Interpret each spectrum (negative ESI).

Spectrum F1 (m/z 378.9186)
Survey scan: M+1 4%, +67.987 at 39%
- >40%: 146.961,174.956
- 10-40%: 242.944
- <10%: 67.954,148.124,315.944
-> Reads as inorganic or metal-containing ion. tR 487 s. Energy setting: 35.

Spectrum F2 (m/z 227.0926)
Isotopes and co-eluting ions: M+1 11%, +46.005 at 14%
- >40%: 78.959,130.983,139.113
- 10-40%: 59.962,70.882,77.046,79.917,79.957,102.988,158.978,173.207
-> Ion C11H15O5-, likely [M-H]- of C11H16O5; structure open. Much of the strong signal is not assigned to this ion. tR 487 s. Energy setting: 35.

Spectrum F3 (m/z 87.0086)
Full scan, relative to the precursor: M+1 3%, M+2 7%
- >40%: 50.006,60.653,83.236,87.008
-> Ion formula C3H3O3-; adduct and structure open. May be an in-source fragment. Much of the strong signal is not assigned to this ion. tR 489 s. Energy setting: 35.

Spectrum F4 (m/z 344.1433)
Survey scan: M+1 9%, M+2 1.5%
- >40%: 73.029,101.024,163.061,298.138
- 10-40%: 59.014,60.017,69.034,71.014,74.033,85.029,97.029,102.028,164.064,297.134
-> Ion formula C16H23O8-; adduct and structure open. What was isolated is the M+1 isotope of that ion. tR 489 s. Energy setting: 35.

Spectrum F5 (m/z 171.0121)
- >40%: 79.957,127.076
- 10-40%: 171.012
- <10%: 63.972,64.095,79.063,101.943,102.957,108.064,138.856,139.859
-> Ion formula C7H7O3S-; adduct and structure open. The spectrum may be mixed. tR 489 s. Energy setting: 35.

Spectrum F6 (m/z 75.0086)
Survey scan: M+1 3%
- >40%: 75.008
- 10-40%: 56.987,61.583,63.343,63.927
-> Ion formula probably C2H3O3-. May be an in-source fragment. tR 489 s. Energy setting: 35.

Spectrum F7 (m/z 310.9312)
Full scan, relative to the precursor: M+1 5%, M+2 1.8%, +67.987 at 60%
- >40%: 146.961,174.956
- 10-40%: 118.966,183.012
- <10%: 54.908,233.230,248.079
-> Reads as inorganic or metal-containing ion. tR 490 s. Energy setting: 35.

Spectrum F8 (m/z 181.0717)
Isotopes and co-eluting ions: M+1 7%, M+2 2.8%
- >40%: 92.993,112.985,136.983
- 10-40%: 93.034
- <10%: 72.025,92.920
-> Ion formula probably C6H13O6-. Much of the strong signal is not assigned to this ion. tR 492 s. Energy setting: 35.

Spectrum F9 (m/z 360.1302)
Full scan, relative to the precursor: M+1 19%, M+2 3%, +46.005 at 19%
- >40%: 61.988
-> Ion formula probably C15H22NO9-. tR 492 s. Energy setting: 35.

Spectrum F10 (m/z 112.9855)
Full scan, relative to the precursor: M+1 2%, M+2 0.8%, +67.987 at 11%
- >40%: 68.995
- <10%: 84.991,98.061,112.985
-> [M-H]- of C2HF3O2, probably Trifluoroacetic acid, O=C(O)C(F)(F)F. A better scan would help confirm this. tR 493 s. Energy setting: 35.
Ranked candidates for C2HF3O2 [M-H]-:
- Trifluoroacetic acid, O=C(O)C(F)(F)F: 77%
- other: 23%
Fragment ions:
- 68.995: CF3-
- 84.991: CF3O-
- 112.985: precursor

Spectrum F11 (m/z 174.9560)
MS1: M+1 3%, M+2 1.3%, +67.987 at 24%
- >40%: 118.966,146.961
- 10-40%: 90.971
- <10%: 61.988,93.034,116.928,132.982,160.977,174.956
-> Likely calcium adduct ion: CaC3H3O6-. tR 493 s. Energy setting: 35.

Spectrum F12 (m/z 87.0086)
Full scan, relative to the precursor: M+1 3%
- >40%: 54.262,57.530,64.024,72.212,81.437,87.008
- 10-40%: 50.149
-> Ion formula probably C3H3O3-. May be an in-source fragment. Much of the strong signal is not assigned to this ion. tR 494 s. Energy setting: 35.

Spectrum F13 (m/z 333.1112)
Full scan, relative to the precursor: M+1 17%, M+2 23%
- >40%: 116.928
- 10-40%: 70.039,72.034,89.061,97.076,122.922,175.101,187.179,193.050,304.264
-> Ion formula C15H22ClO6-; adduct and structure open. This ion alone may not settle the call. Much of the strong signal is not assigned to this ion. tR 495 s. Energy setting: 35.

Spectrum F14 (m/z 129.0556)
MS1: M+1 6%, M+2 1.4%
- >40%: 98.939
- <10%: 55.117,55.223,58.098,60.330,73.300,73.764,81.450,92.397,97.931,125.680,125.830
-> Ion formula probably C6H9O3-. Much of the strong signal is not assigned to this ion. tR 496 s. Energy setting: 35.

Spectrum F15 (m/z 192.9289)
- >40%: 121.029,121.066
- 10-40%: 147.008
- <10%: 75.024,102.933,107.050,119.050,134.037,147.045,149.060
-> Reads as inorganic or metal-containing ion. A better scan would help confirm this. The spectrum may be mixed. tR 496 s. Energy setting: 35.

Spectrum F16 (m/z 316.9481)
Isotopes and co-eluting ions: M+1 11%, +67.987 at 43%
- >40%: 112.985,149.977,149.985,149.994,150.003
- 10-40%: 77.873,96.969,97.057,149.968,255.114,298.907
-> Reads as inorganic or metal-containing ion. tR 496 s. Energy setting: 35.

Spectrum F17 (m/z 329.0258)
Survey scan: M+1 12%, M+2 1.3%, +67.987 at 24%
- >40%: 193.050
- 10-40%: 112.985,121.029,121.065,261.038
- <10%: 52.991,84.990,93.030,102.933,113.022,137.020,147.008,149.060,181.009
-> Ranked ion formulas (unconfirmed): C11H9N2O10-, score 0.25. tR 497 s. Energy setting: 35.

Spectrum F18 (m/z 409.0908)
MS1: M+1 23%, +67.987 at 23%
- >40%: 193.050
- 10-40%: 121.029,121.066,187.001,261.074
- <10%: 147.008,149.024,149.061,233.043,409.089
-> Ion C20H18NaO8-, likely [M+Na-2H]- of C20H20O8; structure open. This ion alone may not settle the call. tR 499 s. Energy setting: 35.
Fragment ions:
- 121.029: C7H5O2-
- 121.066: C8H9O-
- 149.061: C9H9O2-
- 193.050: C10H9O4-
- 261.074: C12H14NaO5-
- 409.089: precursor

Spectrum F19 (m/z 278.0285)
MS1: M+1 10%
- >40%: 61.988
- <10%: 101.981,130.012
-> Ranked ion formulas (unconfirmed): C5H13NO10P-, score 0.57. tR 499 s. Energy setting: 35.

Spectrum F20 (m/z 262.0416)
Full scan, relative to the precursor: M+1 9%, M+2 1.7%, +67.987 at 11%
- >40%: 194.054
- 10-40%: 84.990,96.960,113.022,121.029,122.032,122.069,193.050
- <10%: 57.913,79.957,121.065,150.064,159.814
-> Reads as inorganic or metal-containing ion. A better scan would help confirm this. tR 499 s. Energy setting: 35.

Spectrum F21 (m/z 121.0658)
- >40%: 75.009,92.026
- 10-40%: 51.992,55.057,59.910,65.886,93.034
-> Ion formula C8H9O-; adduct and structure open. A better scan would help confirm this. The spectrum may be mixed. tR 500 s. Energy setting: 35.

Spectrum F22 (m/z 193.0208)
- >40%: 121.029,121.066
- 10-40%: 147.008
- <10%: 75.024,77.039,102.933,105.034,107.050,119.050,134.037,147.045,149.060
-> Not annotated. The spectrum may be mixed. tR 500 s. Energy setting: 35.

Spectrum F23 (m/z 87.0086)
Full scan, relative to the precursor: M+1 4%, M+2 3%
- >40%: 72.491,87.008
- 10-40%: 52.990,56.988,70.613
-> Ion formula C3H3O3-; adduct and structure open. May be an in-source fragment. Much of the strong signal is not assigned to this ion. tR 501 s. Energy setting: 35.

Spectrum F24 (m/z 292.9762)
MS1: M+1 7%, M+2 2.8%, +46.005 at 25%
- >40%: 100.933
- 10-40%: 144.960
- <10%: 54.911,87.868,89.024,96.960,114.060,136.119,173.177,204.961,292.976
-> Reads as inorganic or metal-containing ion. tR 501 s. Energy setting: 35.

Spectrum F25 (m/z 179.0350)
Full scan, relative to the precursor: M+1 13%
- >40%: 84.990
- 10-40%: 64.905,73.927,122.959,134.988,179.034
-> Ion formula probably C9H7O4-. Much of the strong signal is not assigned to this ion. tR 501 s. Energy setting: 35.

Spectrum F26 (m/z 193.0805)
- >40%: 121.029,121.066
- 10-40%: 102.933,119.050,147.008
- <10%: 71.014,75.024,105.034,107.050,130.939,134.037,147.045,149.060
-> No annotation. The spectrum may be mixed. tR 502 s. Energy setting: 35.

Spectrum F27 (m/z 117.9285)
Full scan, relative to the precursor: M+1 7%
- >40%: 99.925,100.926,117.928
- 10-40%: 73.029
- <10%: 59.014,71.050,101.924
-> Reads as inorganic or metal-containing ion. tR 502 s. Energy setting: 35.

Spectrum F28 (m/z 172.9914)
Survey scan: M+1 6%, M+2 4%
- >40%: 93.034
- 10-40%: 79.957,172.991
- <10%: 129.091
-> [M-H]- of C6H6O4S, probably Phenylsulfate, O=S(=O)(O)Oc1ccccc1. tR 504 s. Energy setting: 35.
Ranked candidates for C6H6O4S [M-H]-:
- Phenylsulfate, O=S(=O)(O)Oc1ccccc1: 80%
- other: 20%
Fragment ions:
- 93.034: C6H5O- from *Oc1ccccc1
- 172.991: precursor

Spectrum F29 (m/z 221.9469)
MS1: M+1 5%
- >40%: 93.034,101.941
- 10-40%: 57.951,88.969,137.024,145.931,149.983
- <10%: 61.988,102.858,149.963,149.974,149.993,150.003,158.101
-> Reads as metal adduct ion. tR 505 s. Energy setting: 35.

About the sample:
Sample origin: Homo sapiens
Acquired on: Thermo Fusion Tribrid Orbitrap
Clinical group: non-IBD control
Treatment: none (non-IBD control)
Material: colon biopsy
Sample metadata: chromatography: Reversed phase; ACQUITY UPLC CSH C18 (100 x 1 mm, 1.7 um); factor: Control
Title: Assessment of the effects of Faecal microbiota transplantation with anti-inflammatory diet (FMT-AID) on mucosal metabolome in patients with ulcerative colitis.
